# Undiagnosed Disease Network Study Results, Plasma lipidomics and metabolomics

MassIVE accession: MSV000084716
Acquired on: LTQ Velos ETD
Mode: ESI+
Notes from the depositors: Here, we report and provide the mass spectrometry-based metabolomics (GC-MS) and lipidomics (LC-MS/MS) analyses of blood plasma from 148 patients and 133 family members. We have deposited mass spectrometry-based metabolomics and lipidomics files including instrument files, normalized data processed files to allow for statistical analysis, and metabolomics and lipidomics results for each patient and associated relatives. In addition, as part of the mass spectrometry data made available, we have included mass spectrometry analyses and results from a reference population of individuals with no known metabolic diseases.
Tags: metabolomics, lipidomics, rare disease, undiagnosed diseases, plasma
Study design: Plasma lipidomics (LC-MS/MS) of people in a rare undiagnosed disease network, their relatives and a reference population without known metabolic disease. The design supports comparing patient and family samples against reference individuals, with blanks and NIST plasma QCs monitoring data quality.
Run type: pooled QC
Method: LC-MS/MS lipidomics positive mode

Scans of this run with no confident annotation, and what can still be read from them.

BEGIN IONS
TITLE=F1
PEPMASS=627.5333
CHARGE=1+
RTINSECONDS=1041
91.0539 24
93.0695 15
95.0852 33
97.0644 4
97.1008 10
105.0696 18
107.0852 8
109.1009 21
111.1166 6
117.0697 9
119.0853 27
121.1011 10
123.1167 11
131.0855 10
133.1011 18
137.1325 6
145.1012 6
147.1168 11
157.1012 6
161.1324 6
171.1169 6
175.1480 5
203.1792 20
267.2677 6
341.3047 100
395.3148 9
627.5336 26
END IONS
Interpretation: Best ion formula, uncertain: C41H71O4+.

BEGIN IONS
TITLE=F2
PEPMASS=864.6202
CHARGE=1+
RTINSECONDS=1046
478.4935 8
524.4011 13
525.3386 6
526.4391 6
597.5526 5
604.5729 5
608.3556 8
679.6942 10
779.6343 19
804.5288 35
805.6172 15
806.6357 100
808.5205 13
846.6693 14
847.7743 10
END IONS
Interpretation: Best ion formula, uncertain: C46H90NO11S+. A better scan would help confirm this.

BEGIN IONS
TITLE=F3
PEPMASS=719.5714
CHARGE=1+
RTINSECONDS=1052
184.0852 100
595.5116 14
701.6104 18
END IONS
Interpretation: Ion C39H80N2O7P+, likely [M+H]+ of C39H79N2O7P; structure open. A better scan would help confirm this.

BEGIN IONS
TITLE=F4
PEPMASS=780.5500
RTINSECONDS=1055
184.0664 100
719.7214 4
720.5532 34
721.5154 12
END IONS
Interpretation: Best ion formula, uncertain: C44H79NO8P+.

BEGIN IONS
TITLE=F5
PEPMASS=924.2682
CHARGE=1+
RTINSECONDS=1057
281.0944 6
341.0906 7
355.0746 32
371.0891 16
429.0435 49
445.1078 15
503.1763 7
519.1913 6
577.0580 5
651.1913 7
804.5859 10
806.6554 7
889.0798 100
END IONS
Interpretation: Likely siloxane background ion. A better scan would help confirm this.

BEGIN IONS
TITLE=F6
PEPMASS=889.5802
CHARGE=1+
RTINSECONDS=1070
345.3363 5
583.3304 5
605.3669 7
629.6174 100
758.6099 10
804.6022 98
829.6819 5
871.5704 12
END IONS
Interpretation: Mass differences fit H2O to 871.5704. Best ion formula, uncertain: C47H86O13P+. A better scan would help confirm this.

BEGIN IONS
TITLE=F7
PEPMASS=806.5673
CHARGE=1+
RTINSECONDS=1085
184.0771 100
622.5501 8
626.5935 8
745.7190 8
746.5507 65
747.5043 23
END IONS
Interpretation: The ion is C46H81NO8P+. A better scan would help confirm this.

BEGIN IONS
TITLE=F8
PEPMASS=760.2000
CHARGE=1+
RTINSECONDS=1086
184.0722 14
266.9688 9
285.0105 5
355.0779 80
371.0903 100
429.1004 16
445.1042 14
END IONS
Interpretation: Likely siloxane background ion. A better scan would help confirm this.

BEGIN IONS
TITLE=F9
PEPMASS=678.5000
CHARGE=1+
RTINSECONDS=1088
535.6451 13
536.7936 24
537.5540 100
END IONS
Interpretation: Likely inorganic or metal-containing ion. A better scan would help confirm this.

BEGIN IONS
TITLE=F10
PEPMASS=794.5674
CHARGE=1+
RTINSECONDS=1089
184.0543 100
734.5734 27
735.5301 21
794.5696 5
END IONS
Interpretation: Best ion formula, uncertain: C45H81NO8P+. A better scan would help confirm this. Much of the strong signal is not assigned to this ion.

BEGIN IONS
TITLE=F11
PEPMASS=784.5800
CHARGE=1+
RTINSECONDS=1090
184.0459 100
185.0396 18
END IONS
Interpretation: Best ion formula, uncertain: C44H83NO8P+. A better scan would help confirm this.

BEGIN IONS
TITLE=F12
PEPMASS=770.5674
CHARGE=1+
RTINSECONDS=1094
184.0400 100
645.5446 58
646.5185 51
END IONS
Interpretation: Best ion formula, uncertain: C43H81NO8P+.

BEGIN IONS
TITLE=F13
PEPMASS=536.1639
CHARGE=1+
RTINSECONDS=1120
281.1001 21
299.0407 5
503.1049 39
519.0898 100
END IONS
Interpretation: Likely siloxane background ion. A better scan would help confirm this.

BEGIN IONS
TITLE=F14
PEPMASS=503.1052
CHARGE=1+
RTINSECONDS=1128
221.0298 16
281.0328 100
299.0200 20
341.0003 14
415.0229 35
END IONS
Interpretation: Likely siloxane background ion. A better scan would help confirm this.

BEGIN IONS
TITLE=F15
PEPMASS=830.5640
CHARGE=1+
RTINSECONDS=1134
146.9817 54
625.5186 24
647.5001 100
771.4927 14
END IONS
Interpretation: Mass differences fit C3H9N to 771.4927. Ion C46H82NNaO8P+, likely [M+Na]+ of C46H82NO8P; structure open.

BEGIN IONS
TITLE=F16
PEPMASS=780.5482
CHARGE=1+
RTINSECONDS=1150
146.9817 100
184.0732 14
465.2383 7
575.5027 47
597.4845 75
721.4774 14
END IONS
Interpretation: Mass differences fit C3H9N to 721.4774. Ion C42H80NNaO8P+, likely [M+Na]+ of C42H80NO8P; structure open. Class: Glycerophospholipids.
